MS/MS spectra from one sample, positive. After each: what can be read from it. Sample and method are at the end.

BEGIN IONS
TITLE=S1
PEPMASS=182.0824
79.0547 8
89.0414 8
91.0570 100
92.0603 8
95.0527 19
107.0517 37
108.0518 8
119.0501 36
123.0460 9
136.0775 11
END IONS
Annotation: Mass differences fit CH2O2 to 136.0775. By mass alone: 79.0547 C6H7+. Elutes at 0.4 min.

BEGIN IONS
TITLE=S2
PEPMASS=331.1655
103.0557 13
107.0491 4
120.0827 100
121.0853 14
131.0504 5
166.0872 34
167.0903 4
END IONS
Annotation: Composition C18H23N2O4+; not identified further. A better scan would help confirm this. Much of the strong signal is not assigned to this ion. Elutes at 0.8 min.

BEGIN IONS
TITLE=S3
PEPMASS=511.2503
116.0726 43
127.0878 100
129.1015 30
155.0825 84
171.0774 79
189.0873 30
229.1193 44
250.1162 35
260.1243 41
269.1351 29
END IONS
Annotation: By mass alone: 127.0878 C6H11N2O+. Elutes at 1.1 min.

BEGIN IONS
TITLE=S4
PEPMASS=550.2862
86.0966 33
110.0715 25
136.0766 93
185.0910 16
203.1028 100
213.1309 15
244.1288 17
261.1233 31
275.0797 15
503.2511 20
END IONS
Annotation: By mass alone: 136.0766 C8H10NO+, 86.0966 C5H12N+. Possible markers: 136.0766 (tyrosine immonium), 86.0966 (leucine or isoleucine immonium). Elutes at 3.2 min.

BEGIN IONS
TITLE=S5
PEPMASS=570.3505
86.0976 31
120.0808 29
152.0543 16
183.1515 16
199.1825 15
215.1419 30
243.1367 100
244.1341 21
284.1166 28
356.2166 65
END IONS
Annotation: By mass alone: 120.0808 C8H10N+, 86.0976 C5H12N+. Possible markers: 120.0808 (phenylalanine immonium), 86.0976 (leucine or isoleucine immonium). Elutes at 3.8 min.

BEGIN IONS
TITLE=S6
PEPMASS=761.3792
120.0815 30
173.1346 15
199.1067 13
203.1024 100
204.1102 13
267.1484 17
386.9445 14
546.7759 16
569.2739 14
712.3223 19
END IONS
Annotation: By mass alone: 120.0815 C8H10N+. Possible markers: 120.0815 (phenylalanine immonium). Elutes at 4.3 min.

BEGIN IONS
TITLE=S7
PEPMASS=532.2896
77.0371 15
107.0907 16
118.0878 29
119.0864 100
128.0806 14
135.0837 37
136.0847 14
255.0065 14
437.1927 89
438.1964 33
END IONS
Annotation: By mass alone: 119.0864 C9H11+. Elutes at 6.1 min.

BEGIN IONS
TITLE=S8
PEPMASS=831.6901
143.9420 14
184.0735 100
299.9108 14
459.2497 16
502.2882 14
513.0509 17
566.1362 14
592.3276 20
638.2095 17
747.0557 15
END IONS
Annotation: Tentative composition C47H96N2O7P+. A better scan would help confirm this. Elutes at 6.9 min.

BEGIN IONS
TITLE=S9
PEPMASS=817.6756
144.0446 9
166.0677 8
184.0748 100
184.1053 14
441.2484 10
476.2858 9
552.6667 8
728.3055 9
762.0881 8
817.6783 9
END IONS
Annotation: A weak lead: PC O-38:2, C46H90NO7P, [M+NH4]+. A better scan would help confirm this. (p = 0.69). Elutes at 6.9 min.

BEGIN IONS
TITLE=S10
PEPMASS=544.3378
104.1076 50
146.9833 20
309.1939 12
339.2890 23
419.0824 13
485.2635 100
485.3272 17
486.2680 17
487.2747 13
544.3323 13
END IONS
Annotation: Assigned ions: 485.2635 C23H43NaO7P+, 146.9833 C4H4O4P+, 104.1076 C5H14NO+. Tentative composition C26H52NNaO7P+. Likely class: Glycerophospholipids. (p = 0.63). Elutes at 6.9 min.

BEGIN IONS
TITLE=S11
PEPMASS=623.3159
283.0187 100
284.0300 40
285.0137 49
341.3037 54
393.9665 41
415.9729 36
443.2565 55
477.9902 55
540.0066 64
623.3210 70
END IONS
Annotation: Composition C27H53NaO12P+; not identified further. A better scan would help confirm this. Elutes at 7.1 min.

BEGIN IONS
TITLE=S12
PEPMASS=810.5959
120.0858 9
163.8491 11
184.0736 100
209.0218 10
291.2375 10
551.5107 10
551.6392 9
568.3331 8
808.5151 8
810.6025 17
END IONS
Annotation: Likely the lipid PC 38:4 (C46H84NO8P, [M+H]+). (p = 0.75). Elutes at 7.3 min.

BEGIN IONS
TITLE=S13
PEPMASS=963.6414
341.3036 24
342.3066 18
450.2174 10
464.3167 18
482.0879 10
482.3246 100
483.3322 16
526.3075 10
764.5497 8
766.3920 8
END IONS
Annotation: Composition C46H97N2O14P2+; not identified further. A better scan would help confirm this. (p = 0.93). Elutes at 7.4 min.

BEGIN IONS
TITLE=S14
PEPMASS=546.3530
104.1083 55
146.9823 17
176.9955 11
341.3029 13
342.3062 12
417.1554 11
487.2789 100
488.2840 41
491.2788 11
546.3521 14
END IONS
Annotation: Likely the lipid LPC 18:0 (C26H54NO7P, [M+Na]+). (p = 0.86). Elutes at 7.4 min.

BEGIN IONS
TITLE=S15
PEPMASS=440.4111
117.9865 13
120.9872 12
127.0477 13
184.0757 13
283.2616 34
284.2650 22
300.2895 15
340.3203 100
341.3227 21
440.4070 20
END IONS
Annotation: Tentative composition C27H54NO3+. Elutes at 7.7 min.

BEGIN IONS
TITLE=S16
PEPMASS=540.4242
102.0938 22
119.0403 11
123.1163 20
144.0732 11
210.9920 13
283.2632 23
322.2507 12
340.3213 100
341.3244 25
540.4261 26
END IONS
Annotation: Assigned ions: 340.3213 C21H42NO2+, 283.2632 C18H35O2+, 123.1163 C9H15+. Tentative composition C31H58NO6+. (p = 0.60). Elutes at 7.8 min.

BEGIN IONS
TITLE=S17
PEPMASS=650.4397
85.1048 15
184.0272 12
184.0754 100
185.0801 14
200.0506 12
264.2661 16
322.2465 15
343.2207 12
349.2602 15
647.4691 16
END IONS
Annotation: A weak lead: PC 25:1;O, C33H64NO9P, [M+H]+. (p = 0.65). Elutes at 7.9 min.

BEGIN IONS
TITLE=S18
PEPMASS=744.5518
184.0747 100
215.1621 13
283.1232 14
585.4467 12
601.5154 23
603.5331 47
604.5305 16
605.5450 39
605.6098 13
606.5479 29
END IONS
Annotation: Tentative composition C41H79NO8P+. Likely class: Glycerophospholipids. (p = 0.83). Elutes at 8.1 min.

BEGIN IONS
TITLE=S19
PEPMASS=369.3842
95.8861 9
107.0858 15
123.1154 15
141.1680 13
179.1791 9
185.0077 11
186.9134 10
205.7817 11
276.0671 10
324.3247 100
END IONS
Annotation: Peaks explained: 324.3247 C21H42NO+, 179.1791 C13H23+, 107.0858 C8H11+. Ion C23H49N2O+, likely [M+H]+ of C23H48N2O; structure open. (p = 0.87). Elutes at 8.2 min.
Chance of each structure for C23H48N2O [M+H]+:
0.30 Stearamidopropyl dimethylamine, CCCCCCCCCCCCCCCCCC(=O)NCCCN(C)C
0.29 N-[3-(dimethylamino)propyl]-16-methylheptadecanamide, CC(C)CCCCCCCCCCCCCCC(=O)NCCCN(C)C
0.06 N-[1-(dimethylamino)propan-2-yl]octadecanamide, CCCCCCCCCCCCCCCCCC(=O)NC(C)CN(C)C
0.35 not listed

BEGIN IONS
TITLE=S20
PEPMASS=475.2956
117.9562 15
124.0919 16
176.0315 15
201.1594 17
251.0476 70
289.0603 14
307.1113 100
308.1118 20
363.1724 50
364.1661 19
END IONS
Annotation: Tentative composition C28H44O4P+. A better scan would help confirm this. Much of the strong signal is not assigned to this ion. Elutes at 8.2 min.

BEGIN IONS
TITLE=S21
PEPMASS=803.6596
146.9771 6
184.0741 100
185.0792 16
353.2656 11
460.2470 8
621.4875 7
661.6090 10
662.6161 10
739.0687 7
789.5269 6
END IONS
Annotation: Tentative composition C45H92N2O7P+. A better scan would help confirm this. (p = 0.81). Elutes at 8.3 min.

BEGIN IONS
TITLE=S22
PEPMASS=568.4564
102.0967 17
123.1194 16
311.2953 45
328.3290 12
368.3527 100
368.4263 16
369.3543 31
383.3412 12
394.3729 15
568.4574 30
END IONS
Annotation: Ion C33H62NO6+, likely [M+H]+ of C33H61NO6; structure open. A better scan would help confirm this. (p = 0.79). Elutes at 8.5 min.
Chance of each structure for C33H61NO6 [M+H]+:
0.15 CCCCCCCCCCCCCCCCCC(=O)OCCN1C(C)(C)CC(OC(=O)CCC(=O)O)CC1(C)C (in silico)
0.85 not listed

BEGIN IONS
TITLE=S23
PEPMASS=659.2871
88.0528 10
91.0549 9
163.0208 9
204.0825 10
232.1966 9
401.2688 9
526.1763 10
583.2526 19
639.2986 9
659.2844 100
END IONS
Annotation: By mass alone: 91.0549 C7H7+. Possible markers: 91.0549 (benzyl or tropylium). Elutes at 8.7 min.

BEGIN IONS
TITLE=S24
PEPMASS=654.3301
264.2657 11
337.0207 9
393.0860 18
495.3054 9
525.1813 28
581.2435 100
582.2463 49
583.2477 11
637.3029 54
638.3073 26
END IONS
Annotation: Tentative composition C33H54NO8P2+. This spectrum alone may not be enough to confirm it. (p = 0.60). Elutes at 8.7 min.
Chance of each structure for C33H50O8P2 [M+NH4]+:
0.30 CC(C)(C)c1ccc(OP2(=O)OCC3(CO2)COP(=O)(Oc2ccc(C(C)(C)C)cc2C(C)(C)C)OC3)c(C(C)(C)C)c1
0.70 not listed

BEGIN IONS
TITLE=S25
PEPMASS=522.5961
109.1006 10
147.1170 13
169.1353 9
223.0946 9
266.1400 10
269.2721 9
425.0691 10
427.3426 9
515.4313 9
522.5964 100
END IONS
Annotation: Tentative composition C36H76N+. Elutes at 8.7 min.

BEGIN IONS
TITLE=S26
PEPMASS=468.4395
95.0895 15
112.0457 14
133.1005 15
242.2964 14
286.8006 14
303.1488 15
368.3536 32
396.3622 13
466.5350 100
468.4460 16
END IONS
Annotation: Tentative composition C29H58NO3+. A better scan would help confirm this. Much of the strong signal is not assigned to this ion. Elutes at 8.7 min.

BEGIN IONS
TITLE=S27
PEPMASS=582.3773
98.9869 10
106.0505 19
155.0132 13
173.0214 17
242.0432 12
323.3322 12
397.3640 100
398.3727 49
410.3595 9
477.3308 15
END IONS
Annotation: Tentative composition C28H57NO9P+. Likely class: Glycerophospholipids. (p = 0.84). Elutes at 8.8 min.

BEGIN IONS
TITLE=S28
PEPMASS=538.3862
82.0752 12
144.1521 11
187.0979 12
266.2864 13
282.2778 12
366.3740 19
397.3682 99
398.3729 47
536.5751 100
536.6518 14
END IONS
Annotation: Tentative composition C27H57NO7P+. Likely class: Glycerophospholipids. (p = 0.83). Elutes at 8.9 min.

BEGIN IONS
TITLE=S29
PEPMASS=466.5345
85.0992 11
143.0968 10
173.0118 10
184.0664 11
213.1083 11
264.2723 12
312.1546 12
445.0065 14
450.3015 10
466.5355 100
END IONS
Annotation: Tentative composition C32H68N+. Elutes at 9.0 min.

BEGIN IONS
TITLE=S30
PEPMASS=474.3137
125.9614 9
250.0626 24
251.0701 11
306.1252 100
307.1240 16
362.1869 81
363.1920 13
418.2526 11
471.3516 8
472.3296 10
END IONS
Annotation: Ion C28H45NO3P+, likely [M+H]+ of C28H44NO3P; structure open. A better scan would help confirm this. (p = 0.72). Elutes at 9.0 min.
Chance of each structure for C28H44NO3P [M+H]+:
0.11 CC(C)(C)c1ccc(OP(N)(=O)Oc2ccc(C(C)(C)C)cc2C(C)(C)C)c(C(C)(C)C)c1 (in silico)
0.89 not listed

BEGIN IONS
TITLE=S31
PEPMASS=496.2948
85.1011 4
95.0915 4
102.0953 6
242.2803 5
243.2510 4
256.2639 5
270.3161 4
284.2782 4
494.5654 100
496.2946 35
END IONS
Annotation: Tentative composition C28H44NNaO3P+. This ion alone may not settle the call. Much of the strong signal is not assigned to this ion. Elutes at 9.1 min.

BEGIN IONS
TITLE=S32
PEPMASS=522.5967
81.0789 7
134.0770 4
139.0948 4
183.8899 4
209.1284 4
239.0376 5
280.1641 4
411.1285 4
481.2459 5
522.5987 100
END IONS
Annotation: Tentative composition C36H76N+. Elutes at 9.1 min.

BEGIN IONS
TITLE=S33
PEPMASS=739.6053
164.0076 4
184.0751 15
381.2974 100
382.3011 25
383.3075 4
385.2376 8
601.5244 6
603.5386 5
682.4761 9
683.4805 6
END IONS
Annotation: Composition C42H84NaO8+; not identified further. A better scan would help confirm this. (p = 0.94). Elutes at 9.2 min.

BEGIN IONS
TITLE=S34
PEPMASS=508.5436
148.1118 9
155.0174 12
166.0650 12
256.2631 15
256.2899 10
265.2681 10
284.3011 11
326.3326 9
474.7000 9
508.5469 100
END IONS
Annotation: Tentative composition C34H70NO+. A better scan would help confirm this. Elutes at 9.3 min.

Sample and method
Study organism: Homo sapiens
Mass spectrometer: maXis
Preparation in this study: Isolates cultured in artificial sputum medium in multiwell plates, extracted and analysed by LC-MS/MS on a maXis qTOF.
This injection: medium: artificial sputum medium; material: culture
Data set: CF Strains ASM Media
